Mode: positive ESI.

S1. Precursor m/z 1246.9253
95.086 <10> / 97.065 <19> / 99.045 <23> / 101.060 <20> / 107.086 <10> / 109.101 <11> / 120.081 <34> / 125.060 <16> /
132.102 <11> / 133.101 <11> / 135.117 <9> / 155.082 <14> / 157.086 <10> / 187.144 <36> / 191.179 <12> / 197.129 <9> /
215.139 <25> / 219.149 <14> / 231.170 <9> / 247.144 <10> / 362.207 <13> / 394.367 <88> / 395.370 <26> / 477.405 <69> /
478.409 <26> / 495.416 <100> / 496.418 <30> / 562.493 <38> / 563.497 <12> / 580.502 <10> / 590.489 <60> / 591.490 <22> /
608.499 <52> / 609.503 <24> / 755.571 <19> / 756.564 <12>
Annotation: Low-mass fragments fit 155.082 C7H11N2O2+, 132.102 C6H14NO2+, 125.060 C7H9O2+, 120.081 C8H10N+, 109.101 C8H13+, 107.086 C8H11+, 101.060 C5H9O2+, 99.045 C5H7O2+, 97.065 C6H9O+, 95.086 C7H11+. Often a marker: 120.081 (phenylalanine immonium); isomers are possible. No confident formula. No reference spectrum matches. RT = 12.2 min

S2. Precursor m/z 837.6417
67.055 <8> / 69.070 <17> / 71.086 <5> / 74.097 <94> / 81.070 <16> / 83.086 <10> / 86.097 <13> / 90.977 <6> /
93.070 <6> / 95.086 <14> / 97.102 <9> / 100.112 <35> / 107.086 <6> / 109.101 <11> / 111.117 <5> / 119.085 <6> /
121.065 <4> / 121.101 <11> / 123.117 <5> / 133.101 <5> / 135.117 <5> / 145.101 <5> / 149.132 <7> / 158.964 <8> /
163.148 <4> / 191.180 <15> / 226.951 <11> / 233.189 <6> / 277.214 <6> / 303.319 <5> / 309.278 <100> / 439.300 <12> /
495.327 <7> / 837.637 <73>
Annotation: Low-mass fragments fit 149.132 C11H17+, 119.085 C9H11+, 109.101 C8H13+, 107.086 C8H11+, 100.112 C6H14N+, 97.102 C7H13+, 95.086 C7H11+, 93.070 C7H9+, 86.097 C5H12N+, 83.086 C6H11+, 81.070 C6H9+, 74.097 C4H12N+, 69.070 C5H9+, 67.055 C5H7+. No confident formula. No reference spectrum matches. RT = 12.2 min

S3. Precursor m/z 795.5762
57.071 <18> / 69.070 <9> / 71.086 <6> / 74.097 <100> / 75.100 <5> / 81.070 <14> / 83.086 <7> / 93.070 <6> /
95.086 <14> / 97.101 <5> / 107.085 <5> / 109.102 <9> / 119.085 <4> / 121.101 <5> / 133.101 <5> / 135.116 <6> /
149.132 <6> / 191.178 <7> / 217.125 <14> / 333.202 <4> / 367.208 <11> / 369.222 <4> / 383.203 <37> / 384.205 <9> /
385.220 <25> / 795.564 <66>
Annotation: Low-mass fragments fit 95.086 C7H11+, 93.070 C7H9+, 83.086 C6H11+, 81.070 C6H9+, 74.097 C4H12N+, 71.086 C5H11+. No confident formula. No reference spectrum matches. RT = 12.2 min

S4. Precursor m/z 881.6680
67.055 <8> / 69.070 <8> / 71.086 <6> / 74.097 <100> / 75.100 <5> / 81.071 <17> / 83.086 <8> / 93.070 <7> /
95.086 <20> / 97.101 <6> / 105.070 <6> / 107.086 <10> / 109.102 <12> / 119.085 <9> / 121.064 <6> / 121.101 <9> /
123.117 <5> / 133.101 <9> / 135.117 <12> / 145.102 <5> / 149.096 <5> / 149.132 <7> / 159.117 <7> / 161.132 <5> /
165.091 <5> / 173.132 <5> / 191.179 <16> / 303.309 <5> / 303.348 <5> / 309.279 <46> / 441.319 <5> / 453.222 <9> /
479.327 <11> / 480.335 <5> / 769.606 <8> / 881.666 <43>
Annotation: Low-mass fragments fit 149.132 C11H17+, 119.085 C9H11+, 109.102 C8H13+, 107.086 C8H11+, 105.070 C8H9+, 97.101 C7H13+, 95.086 C7H11+, 93.070 C7H9+, 83.086 C6H11+, 71.086 C5H11+, 69.070 C5H9+, 67.055 C5H7+. No confident formula. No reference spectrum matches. RT = 12.2 min

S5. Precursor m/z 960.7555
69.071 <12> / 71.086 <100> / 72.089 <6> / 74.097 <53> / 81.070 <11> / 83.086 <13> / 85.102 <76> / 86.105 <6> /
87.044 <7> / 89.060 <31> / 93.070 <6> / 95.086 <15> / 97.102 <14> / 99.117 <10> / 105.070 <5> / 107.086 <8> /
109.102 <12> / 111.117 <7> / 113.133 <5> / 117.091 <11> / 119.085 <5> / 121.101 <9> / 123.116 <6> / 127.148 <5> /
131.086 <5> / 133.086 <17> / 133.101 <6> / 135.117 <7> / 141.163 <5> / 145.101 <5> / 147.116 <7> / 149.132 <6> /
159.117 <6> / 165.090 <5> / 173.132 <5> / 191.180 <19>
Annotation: Low-mass fragments fit 127.148 C9H19+, 119.085 C9H11+, 117.091 C6H13O2+, 111.117 C8H15+, 109.102 C8H13+, 107.086 C8H11+, 105.070 C8H9+, 99.117 C7H15+, 97.102 C7H13+, 95.086 C7H11+, 93.070 C7H9+, 89.060 C4H9O2+, 87.044 C4H7O2+, 85.102 C6H13+, 83.086 C6H11+, 81.070 C6H9+, 74.097 C4H12N+, 71.086 C5H11+. Often a marker: 89.060 (polyethylene glycol unit); isomers are possible. No confident formula. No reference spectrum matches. RT = 12.2 min

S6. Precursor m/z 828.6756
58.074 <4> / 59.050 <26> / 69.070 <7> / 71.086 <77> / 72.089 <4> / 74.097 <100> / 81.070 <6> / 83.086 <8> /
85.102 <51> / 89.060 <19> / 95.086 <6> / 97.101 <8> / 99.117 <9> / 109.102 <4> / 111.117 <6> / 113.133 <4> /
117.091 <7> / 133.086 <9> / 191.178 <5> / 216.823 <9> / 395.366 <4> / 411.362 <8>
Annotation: Low-mass fragments fit 117.091 C6H13O2+, 111.117 C8H15+, 99.117 C7H15+, 97.101 C7H13+, 95.086 C7H11+, 89.060 C4H9O2+, 85.102 C6H13+, 83.086 C6H11+, 74.097 C4H12N+, 69.070 C5H9+. Often a marker: 89.060 (polyethylene glycol unit); isomers are possible. No confident formula. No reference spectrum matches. RT = 12.3 min

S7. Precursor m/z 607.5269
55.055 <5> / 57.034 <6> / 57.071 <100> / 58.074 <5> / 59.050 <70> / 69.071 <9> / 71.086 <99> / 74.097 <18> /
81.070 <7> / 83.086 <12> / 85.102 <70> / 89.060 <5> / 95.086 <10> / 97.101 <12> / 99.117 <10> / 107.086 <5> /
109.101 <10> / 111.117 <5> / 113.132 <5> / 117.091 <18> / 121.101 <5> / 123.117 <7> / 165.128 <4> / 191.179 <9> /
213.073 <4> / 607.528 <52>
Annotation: Low-mass fragments fit 117.091 C6H13O2+, 109.101 C8H13+, 107.086 C8H11+, 99.117 C7H15+, 97.101 C7H13+, 95.086 C7H11+, 89.060 C4H9O2+, 85.102 C6H13+, 83.086 C6H11+, 81.070 C6H9+. No confident formula. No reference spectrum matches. RT = 12.3 min

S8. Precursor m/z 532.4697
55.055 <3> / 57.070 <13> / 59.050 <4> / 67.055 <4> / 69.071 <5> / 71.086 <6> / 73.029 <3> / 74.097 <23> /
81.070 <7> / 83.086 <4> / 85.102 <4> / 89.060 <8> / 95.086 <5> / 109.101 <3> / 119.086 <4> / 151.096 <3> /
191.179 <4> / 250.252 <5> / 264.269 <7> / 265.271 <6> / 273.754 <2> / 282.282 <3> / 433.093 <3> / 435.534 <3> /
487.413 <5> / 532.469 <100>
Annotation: Likely the lipid Cer 32:1;O2 (C32H63NO3, [M+Na]+). This ion alone may not settle the call. RT = 12.3 min.
Assigned peaks: 55.055 C4H7+ | 57.070 C4H9+ | 59.050 C3H7O+ | 67.055 C5H7+ | 69.071 C5H9+ | 71.086 C5H11+ | 73.029 C3H5O2+ | 74.097 C4H12N+ | 81.070 C6H9+ | 83.086 C6H11+ | 85.102 C6H13+ | 95.086 C7H11+ | 109.101 C8H13+ | 119.086 C9H11+ | 191.179 C14H23+ | 250.252 C15H33NNa+ | 264.269 C18H34N+ | 487.413 C30H56NaO3+ (loss of C2H7N) | 532.469 C32H63NNaO3+ (precursor)

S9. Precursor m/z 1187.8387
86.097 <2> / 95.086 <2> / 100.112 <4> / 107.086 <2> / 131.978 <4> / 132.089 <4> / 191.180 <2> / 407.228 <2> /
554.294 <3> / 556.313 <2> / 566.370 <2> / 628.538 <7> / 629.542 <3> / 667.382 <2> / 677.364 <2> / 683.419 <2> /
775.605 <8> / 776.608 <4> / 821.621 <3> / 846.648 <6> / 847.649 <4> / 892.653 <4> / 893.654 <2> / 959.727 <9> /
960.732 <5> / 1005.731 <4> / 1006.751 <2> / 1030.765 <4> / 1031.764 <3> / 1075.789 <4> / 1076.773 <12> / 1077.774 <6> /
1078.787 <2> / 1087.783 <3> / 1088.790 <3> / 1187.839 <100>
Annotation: Low-mass fragments fit 107.086 C8H11+, 100.112 C6H14N+, 95.086 C7H11+, 86.097 C5H12N+. Often a marker: 86.097 (leucine or isoleucine immonium); isomers are possible. No confident formula. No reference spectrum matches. RT = 12.3 min

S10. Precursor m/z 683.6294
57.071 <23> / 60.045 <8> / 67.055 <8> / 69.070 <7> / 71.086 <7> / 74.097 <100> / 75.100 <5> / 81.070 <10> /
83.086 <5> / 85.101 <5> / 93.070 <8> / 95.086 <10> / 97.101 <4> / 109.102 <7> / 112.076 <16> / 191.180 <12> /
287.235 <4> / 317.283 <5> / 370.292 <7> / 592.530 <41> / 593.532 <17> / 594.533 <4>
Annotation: Low-mass fragments fit 112.076 C6H10NO+, 109.102 C8H13+, 95.086 C7H11+, 93.070 C7H9+, 81.070 C6H9+, 69.070 C5H9+, 67.055 C5H7+. No confident formula. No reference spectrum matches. RT = 12.3 min

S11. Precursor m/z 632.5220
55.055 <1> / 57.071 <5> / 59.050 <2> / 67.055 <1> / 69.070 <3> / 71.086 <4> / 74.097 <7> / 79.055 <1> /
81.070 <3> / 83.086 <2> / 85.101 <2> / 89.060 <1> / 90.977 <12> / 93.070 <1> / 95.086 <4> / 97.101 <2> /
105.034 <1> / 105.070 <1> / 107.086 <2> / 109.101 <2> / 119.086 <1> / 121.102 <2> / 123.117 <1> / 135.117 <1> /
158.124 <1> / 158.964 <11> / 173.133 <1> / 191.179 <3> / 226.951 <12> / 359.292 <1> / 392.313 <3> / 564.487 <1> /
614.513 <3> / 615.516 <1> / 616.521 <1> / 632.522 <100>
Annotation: Precursor loses H2O to 614.513. Low-mass fragments fit 119.086 C9H11+, 109.101 C8H13+, 107.086 C8H11+, 105.070 C8H9+, 97.101 C7H13+, 95.086 C7H11+, 93.070 C7H9+, 89.060 C4H9O2+, 85.101 C6H13+, 83.086 C6H11+, 81.070 C6H9+, 79.055 C6H7+, 74.097 C4H12N+, 71.086 C5H11+. No confident formula. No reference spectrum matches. RT = 12.3 min

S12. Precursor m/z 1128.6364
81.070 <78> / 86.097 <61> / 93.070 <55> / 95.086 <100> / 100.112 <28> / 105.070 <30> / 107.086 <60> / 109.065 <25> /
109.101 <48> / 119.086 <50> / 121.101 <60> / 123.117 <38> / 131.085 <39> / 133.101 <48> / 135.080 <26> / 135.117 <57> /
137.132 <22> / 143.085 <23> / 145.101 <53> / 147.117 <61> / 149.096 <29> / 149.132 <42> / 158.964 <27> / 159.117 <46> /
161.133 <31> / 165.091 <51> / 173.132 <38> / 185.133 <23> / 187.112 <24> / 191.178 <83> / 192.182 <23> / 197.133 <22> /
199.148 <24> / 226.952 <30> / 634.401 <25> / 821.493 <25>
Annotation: Low-mass fragments fit 161.133 C12H17+, 149.132 C11H17+, 135.080 C9H11O+, 119.086 C9H11+, 109.101 C8H13+, 109.065 C7H9O+, 107.086 C8H11+, 105.070 C8H9+, 100.112 C6H14N+, 95.086 C7H11+, 93.070 C7H9+, 86.097 C5H12N+, 81.070 C6H9+. Often a marker: 86.097 (leucine or isoleucine immonium); isomers are possible. No confident formula. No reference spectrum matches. RT = 12.4 min

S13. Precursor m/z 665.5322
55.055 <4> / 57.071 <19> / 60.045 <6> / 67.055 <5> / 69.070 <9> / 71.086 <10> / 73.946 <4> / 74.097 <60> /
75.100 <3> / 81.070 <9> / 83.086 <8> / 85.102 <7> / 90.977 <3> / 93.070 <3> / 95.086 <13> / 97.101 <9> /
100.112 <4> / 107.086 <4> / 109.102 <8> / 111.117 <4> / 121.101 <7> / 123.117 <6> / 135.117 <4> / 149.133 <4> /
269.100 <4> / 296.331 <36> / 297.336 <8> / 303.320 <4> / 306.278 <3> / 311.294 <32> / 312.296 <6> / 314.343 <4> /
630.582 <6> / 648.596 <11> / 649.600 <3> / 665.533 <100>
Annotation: Low-mass fragments fit 149.133 C11H17+, 111.117 C8H15+, 109.102 C8H13+, 107.086 C8H11+, 100.112 C6H14N+, 97.101 C7H13+, 95.086 C7H11+, 93.070 C7H9+, 85.102 C6H13+, 83.086 C6H11+, 71.086 C5H11+, 60.045 C2H6NO+. No confident formula. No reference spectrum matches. RT = 12.4 min

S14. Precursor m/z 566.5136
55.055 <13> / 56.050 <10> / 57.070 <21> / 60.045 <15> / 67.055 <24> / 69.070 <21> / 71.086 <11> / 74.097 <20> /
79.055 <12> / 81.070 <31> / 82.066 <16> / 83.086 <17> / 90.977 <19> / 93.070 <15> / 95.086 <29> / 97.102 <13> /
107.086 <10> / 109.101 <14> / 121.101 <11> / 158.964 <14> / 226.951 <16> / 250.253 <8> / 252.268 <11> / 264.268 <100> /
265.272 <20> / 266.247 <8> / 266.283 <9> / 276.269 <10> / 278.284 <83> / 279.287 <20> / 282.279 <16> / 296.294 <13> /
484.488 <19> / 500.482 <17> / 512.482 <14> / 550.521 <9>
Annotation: Ion formula probably C35H68NO4+. RT = 12.4 min.
Assigned peaks: 55.055 C4H7+ | 56.050 C3H6N+ | 57.070 C4H9+ | 60.045 C2H6NO+ | 67.055 C5H7+ | 69.070 C5H9+ | 71.086 C5H11+ | 74.097 C4H12N+ | 79.055 C6H7+ | 81.070 C6H9+ | 82.066 C5H8N+ | 83.086 C6H11+ | 93.070 C7H9+ | 95.086 C7H11+ | 97.102 C7H13+ | 107.086 C8H11+ | 109.101 C8H13+ | 250.253 C17H32N+ | 252.268 C17H34N+ | 264.268 C18H34N+ | 266.247 C17H32NO+ | 276.269 C19H34N+ | 278.284 C19H36N+ | 282.279 C18H36NO+ | 484.488 C34H62N+ (loss of CH6O4)

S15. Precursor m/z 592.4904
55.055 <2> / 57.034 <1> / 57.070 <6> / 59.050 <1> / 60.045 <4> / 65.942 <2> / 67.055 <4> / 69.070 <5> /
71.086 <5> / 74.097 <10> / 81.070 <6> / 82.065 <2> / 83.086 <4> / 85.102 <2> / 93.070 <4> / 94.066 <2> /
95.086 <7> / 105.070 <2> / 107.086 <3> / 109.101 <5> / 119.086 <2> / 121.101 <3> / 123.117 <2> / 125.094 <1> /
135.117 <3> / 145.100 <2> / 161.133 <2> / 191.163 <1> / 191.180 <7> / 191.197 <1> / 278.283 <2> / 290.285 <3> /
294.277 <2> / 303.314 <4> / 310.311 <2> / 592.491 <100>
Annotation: Low-mass fragments fit 161.133 C12H17+, 119.086 C9H11+, 109.101 C8H13+, 107.086 C8H11+, 105.070 C8H9+, 95.086 C7H11+, 94.066 C6H8N+, 93.070 C7H9+, 83.086 C6H11+, 82.065 C5H8N+, 81.070 C6H9+, 71.086 C5H11+, 69.070 C5H9+, 67.055 C5H7+, 57.070 C4H9+. No confident formula. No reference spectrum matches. RT = 12.5 min

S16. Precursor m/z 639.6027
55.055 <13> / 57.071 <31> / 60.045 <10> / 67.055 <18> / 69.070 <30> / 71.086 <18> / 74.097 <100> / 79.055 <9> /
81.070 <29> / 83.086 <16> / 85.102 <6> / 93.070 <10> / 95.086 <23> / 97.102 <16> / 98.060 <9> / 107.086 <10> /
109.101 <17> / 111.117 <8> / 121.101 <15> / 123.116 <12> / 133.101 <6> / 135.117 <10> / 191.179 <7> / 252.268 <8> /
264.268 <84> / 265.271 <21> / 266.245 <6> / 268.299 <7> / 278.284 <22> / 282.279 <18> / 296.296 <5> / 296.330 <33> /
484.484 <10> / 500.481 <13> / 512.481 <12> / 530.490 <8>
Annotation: Low-mass fragments fit 111.117 C8H15+, 109.101 C8H13+, 107.086 C8H11+, 98.060 C5H8NO+, 97.102 C7H13+, 95.086 C7H11+, 93.070 C7H9+, 85.102 C6H13+, 83.086 C6H11+, 81.070 C6H9+, 79.055 C6H7+, 74.097 C4H12N+, 71.086 C5H11+, 69.070 C5H9+, 67.055 C5H7+. No confident formula. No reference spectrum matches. RT = 12.5 min

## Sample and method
Source given for the study: environmental samples
Acquired on: Q Exactive HF
Preparation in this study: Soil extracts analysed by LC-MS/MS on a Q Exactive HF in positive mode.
Run details: setting: forest; material: forest soil; method: positive mode LC-MS/MS, Q Exactive HF
Study: Tuebingen Forest Soil Meta-Metabolome
